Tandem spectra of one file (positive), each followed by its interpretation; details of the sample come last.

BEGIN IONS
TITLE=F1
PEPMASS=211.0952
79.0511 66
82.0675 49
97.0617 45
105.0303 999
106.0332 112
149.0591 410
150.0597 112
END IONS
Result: Ion formula C11H15O4+; adduct and structure open. This scan alone may not settle the call. Much of the strong signal is not assigned to this ion. RT 3 s.

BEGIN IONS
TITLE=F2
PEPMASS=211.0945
105.0304 82
132.9880 64
143.9957 61
149.0580 999 C9H9O2+ loss of C2H6O2
150.0604 122
169.9506 61
END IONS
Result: [M+H]+ of C11H14O4, probably 2-(2-Hydroxyethoxy)ethyl benzoate, O=C(OCCOCCO)c1ccccc1. Class: Benzene and substituted derivatives. This scan alone may not settle the call. (p = 0.70). RT 11 s.
Ranked candidates for C11H14O4 [M+H]+: 2-(2-Hydroxyethoxy)ethyl benzoate, O=C(OCCOCCO)c1ccccc1: 0.70 | something else: 0.30

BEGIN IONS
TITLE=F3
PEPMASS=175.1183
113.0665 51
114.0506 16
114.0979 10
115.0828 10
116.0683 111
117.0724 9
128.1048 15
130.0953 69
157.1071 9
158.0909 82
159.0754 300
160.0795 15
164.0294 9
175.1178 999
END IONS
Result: Ion formula C6H15N4O2+; adduct and structure open. RT 15 s.

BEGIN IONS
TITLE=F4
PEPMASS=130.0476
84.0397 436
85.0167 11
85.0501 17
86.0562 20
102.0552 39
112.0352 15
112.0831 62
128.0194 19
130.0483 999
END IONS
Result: Ion formula C3H9NNaO3+; adduct and structure open. This scan alone may not settle the call. RT 17 s.

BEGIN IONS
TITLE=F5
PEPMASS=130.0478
84.0159 7
84.0402 342 C2H7NNaO+ loss of CH2O2
85.0412 15
95.0039 7
98.9723 13
102.0555 10
112.0834 61
118.9967 9
121.0367 8
128.0203 10
130.0479 999 C3H9NNaO3+ precursor
END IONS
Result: Ion formula C3H9NNaO3+; adduct and structure open. This scan alone may not settle the call. (p = 0.94). RT 18 s.

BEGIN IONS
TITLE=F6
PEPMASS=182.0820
96.0366 106
113.0152 117
123.0390 227
136.0745 999 C8H10NO+ tyrosine immonium
141.9547 223
147.0388 158
147.0599 93
154.0274 130
156.0456 106
158.9714 144
159.9669 106
165.0533 992 C9H9O3+ loss of NH3
171.0240 100
182.0819 934 C9H12NO3+ precursor
END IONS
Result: [M+H]+ of C9H11NO3, probably Tyrosine, NC(Cc1ccc(O)cc1)C(=O)O. Class: Carboxylic acids and derivatives. This scan alone may not settle the call. (p = 0.88). RT 19 s.
Ranked candidates for C9H11NO3 [M+H]+: Tyrosine, NC(Cc1ccc(O)cc1)C(=O)O: 0.88 | something else: 0.12

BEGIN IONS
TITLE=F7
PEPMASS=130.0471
84.0401 297 C2H7NNaO+ loss of CH2O2
84.0760 17
85.0430 27
102.9652 6
106.0267 11
109.0734 12
112.0837 87
113.0946 6
116.0427 11
128.0177 9
130.0481 999 C3H9NNaO3+ precursor
END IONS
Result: Ion formula C3H9NNaO3+; adduct and structure open. This scan alone may not settle the call. (p = 0.94). RT 19 s.

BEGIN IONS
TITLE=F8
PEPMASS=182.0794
76.0338 34
96.0428 45 C5H6NO+ loss of C4H6O2
119.0472 51 C8H7O+ loss of CH5NO2
123.0417 163
136.0736 999 C8H10NO+ tyrosine immonium
137.0787 82
141.9578 61
147.0400 120
159.0130 37
159.9651 62
165.0540 798 C9H9O3+ loss of NH3
166.0583 30
171.0466 34
182.0814 788 C9H12NO3+ precursor
END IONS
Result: Tyrosine, NC(Cc1ccc(O)cc1)C(=O)O; C9H11NO3, [M+H]+. No standard was run. Class: Carboxylic acids and derivatives. This scan alone may not settle the call. (p = 0.91). RT 20 s.
Ranked candidates for C9H11NO3 [M+H]+: Tyrosine, NC(Cc1ccc(O)cc1)C(=O)O: 0.91 | something else: 0.09

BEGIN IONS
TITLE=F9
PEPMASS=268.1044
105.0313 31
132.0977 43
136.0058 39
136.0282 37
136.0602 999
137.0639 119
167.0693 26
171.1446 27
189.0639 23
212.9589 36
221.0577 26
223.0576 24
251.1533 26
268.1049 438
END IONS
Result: Ion C10H14N5O4+, likely [M+H]+ of C10H13N5O4; structure open. (p = 0.86). RT 23 s.
Ranked candidates for C10H13N5O4 [M+H]+: Adenosine, Nc1ncnc2c1ncn2C1OC(CO)C(O)C1O: 0.26 | 2-(6-aminopurin-9-yl)-5-methoxyoxolane-3,4-diol, COC1OC(n2cnc3c(N)ncnc32)C(O)C1O: 0.07 | something else: 0.67

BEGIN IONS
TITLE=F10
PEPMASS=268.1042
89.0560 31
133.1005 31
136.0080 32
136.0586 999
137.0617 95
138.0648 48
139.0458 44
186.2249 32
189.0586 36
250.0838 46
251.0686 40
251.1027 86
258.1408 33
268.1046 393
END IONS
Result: Ion C10H14N5O4+, likely [M+H]+ of C10H13N5O4; structure open. Class: Purine nucleosides. (p = 0.83). RT 25 s.
Ranked candidates for C10H13N5O4 [M+H]+: Adenosine, Nc1ncnc2c1ncn2C1OC(CO)C(O)C1O: 0.26 | something else: 0.74

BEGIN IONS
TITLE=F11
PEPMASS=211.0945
104.9599 59
105.0293 452
131.0125 82
139.0509 59
141.0019 87
143.0705 54 C7H11O3+ loss of C4H4O
149.0177 51
149.0585 999 C9H9O2+ loss of C2H6O2
150.0169 72
150.0589 56
152.0756 56
153.0320 46
184.9670 95
199.9962 72
END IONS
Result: [M+H]+ of C11H14O4, probably 2-(2-Hydroxyethoxy)ethyl benzoate, O=C(OCCOCCO)c1ccccc1. Class: Benzene and substituted derivatives. This scan alone may not settle the call. (p = 0.77). RT 29 s.
Ranked candidates for C11H14O4 [M+H]+: 2-(2-Hydroxyethoxy)ethyl benzoate, O=C(OCCOCCO)c1ccccc1: 0.77 | something else: 0.23

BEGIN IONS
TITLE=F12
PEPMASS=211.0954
105.0308 81
110.0680 59
126.0310 72
133.0129 61
140.9730 59
149.0589 999 C9H9O2+ loss of C2H6O2
153.0522 61
162.0529 65
167.0589 57
191.9419 52
193.0463 105
195.0585 52
200.0282 52
211.0972 238 C11H15O4+ precursor
END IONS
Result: [M+H]+ of C11H14O4, probably 2-(2-Hydroxyethoxy)ethyl benzoate, O=C(OCCOCCO)c1ccccc1. Class: Benzene and substituted derivatives. This scan alone may not settle the call. (p = 0.76). RT 31 s.
Ranked candidates for C11H14O4 [M+H]+: 2-(2-Hydroxyethoxy)ethyl benzoate, O=C(OCCOCCO)c1ccccc1: 0.76 | something else: 0.24

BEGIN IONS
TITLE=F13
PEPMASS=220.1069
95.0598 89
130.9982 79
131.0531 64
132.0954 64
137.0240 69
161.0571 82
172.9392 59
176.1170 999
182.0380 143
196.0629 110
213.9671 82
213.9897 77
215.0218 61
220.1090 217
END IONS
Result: Candidate ion formulas, none certain: C11H14N3O2+ (34% of fragment height). Losses from the precursor: CO2 to 176.1170. RT 36 s.

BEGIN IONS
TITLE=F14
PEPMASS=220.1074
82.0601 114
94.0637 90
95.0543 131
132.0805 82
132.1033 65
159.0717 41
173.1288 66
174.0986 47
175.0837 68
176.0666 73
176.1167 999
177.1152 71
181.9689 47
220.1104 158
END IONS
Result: Candidate ion formulas, none certain: C11H14N3O2+ (30% of fragment height). Losses from the precursor: CO2 to 176.1167. Small ions: 132.0805 C9H10N+. RT 37 s.

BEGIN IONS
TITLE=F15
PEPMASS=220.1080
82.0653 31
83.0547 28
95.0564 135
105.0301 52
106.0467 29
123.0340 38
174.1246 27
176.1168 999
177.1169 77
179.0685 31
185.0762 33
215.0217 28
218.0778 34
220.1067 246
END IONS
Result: Candidate ion formulas, none certain: C11H14N3O2+ (38% of fragment height). Losses from the precursor: CO2 to 176.1168. RT 37 s.

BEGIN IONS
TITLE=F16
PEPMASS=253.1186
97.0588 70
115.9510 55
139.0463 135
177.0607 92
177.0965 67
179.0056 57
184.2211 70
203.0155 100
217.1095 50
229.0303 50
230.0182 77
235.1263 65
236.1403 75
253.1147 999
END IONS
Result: Tentative composition C12H17N2O4+. This scan alone may not settle the call. RT 43 s.

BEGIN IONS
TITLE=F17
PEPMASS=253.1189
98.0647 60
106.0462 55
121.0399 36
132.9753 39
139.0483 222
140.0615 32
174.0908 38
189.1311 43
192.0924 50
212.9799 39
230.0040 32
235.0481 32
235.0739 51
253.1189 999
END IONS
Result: Tentative composition C12H17N2O4+. This scan alone may not settle the call. RT 45 s.

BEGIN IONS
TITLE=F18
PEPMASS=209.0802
88.0366 58
105.0326 253 C7H5O+
136.9525 61
143.9947 56
149.0587 670 C9H9O2+ loss of C2H4O2
155.0748 81
160.0757 63
161.0960 73
169.1600 71
170.0157 81
184.1150 68
187.0056 66
191.1077 116
209.0810 999 C11H13O4+ precursor
END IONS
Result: Tentative composition C11H13O4+. (p = 0.80). RT 64 s.
Ranked candidates for C11H12O4 [M+H]+: 3,3-dimethoxy-1-phenylpropane-1,2-dione, COC(OC)C(=O)C(=O)c1ccccc1: 0.11 | 2-acetyloxyethyl benzoate, CC(=O)OCCOC(=O)c1ccccc1: 0.03 | something else: 0.86

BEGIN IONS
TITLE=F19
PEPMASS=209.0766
88.0356 65
105.0309 360 C5H6NaO+
131.0496 104 C9H7O+ loss of H7NaO3
135.0540 143
140.1118 62
149.0592 574 C9H9O2+ loss of H5NaO2
151.0491 95
165.0880 89 C8H14NaO2+ loss of CO2
170.9417 62
184.9672 80
209.0786 999 C9H14NaO4+ precursor
END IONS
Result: Tentative composition C9H14NaO4+. This scan alone may not settle the call. (p = 0.79). RT 65 s.

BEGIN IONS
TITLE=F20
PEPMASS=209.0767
87.0420 65 C4H7O2+
94.0597 59
104.0249 86
105.0296 157 C5H6NaO+
129.0170 65 C5H5O4+ loss of C4H9Na
130.9606 68
135.0174 96
143.9877 71
149.0563 611 C7H10NaO2+ loss of C2H4O2
149.1299 71
182.9548 77
205.0025 65
207.0292 89
209.0789 999 C9H14NaO4+ precursor
END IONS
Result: Tentative composition C9H14NaO4+. This scan alone may not settle the call. (p = 0.75). RT 67 s.

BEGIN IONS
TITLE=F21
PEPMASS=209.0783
103.0370 80 C4H7O3+
104.9890 86
105.0103 86
105.0328 100 C7H5O+
133.0992 80
145.0097 64
149.0555 599 C7H10NaO2+ loss of C2H4O2
153.0753 89
162.0866 58
171.0551 72
175.0981 58
185.9841 94
193.1259 105
209.0796 999 C9H14NaO4+ precursor
END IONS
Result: Tentative composition C9H14NaO4+. This scan alone may not settle the call. (p = 0.82). RT 68 s.

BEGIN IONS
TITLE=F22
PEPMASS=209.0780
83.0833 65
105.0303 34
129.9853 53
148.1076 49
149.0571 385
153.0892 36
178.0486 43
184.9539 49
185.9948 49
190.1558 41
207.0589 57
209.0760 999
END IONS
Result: Tentative composition C9H14NaO4+. This scan alone may not settle the call. RT 71 s.

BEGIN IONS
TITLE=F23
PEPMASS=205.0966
97.0564 70
105.0328 58 C7H5O+
111.0772 84
125.0944 76
126.0421 87
135.0297 61
143.0730 119
145.9787 79
146.0552 204
151.0718 84
159.0847 61
170.0571 70
188.0410 70
188.0690 999 C11H10NO2+ loss of NH3
END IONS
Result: [M+H]+ of C11H12N2O2, probably Tryptophan, NC(Cc1c[nH]c2ccccc12)C(=O)O. Class: Indoles and derivatives. This scan alone may not settle the call. (p = 0.79). RT 73 s.
Ranked candidates for C11H12N2O2 [M+H]+: Tryptophan, NC(Cc1c[nH]c2ccccc12)C(=O)O: 0.79 | something else: 0.21

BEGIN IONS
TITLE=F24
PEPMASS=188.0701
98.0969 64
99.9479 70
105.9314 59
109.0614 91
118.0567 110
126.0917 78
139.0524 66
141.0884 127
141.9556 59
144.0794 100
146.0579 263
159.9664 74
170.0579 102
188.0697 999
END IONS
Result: Tentative composition C11H10NO2+. RT 75 s.

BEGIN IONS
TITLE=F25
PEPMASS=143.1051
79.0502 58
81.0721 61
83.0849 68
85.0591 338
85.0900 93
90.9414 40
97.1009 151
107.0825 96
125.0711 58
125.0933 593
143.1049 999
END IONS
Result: Tentative composition C8H15O2+. This scan alone may not settle the call. RT 83 s.

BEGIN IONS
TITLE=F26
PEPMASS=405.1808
199.0457 116
199.0726 320 C13H11O2+
217.0717 268
218.0790 91 C12H12NO3+
227.0556 113
235.0801 116
245.0683 999 C16H9N2O+
257.0620 124
263.0772 411
264.0857 83
289.0932 83 C18H13N2O2+
300.9591 83
304.0402 88
359.1754 166 C23H23N2O2+ loss of CH2O2
END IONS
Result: Tentative composition C24H25N2O4+. This scan alone may not settle the call. (p = 0.78). RT 88 s.

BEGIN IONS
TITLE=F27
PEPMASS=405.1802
181.0522 165
199.0546 109
217.0763 429 C15H9N2+
245.0683 923 C16H9N2O+
246.0733 228
248.0501 135
257.0494 99
258.9813 102
263.0795 999 C16H11N2O2+
325.0368 99
328.1147 122
341.1697 175
359.1796 551
405.1809 228 C24H25N2O4+ precursor
END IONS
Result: Tentative composition C24H25N2O4+. This scan alone may not settle the call. (p = 0.79). RT 89 s.

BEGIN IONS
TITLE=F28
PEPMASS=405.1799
148.0060 62
199.0629 294
217.0750 294 C15H9N2+
227.0507 94
235.0841 187 C15H11N2O+
245.0687 999 C16H9N2O+
248.0500 64
257.0544 98 C13H9N2O4+
263.0789 599 C16H11N2O2+
264.0865 100
266.0570 68
303.0854 158
359.1764 398 C23H23N2O2+ loss of CH2O2
405.1806 85 C24H25N2O4+ precursor
END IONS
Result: Tentative composition C24H25N2O4+. This scan alone may not settle the call. (p = 0.75). RT 90 s.

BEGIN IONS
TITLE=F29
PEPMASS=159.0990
97.0610 142 C4H10NaO+ loss of C2H6O2
99.0755 58
106.9865 109
112.0000 49
113.1047 75
116.9724 55
124.9985 82
128.9455 82
134.9770 64
135.9476 71
138.0554 67
141.0893 999 C6H14NaO2+ loss of H2O
142.0943 71
159.1017 98
END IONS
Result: Tentative composition C6H16NaO3+. Another ion of the same compound would help confirm this. (p = 0.56). RT 101 s.

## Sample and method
Organism or sample type: Homo sapiens
Acquired on: maXis
Study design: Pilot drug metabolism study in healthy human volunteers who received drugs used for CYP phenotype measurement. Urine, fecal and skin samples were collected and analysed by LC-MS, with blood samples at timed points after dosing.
Material: skin
Clinical group: healthy
Dataset: DrugMetabolism
Accession: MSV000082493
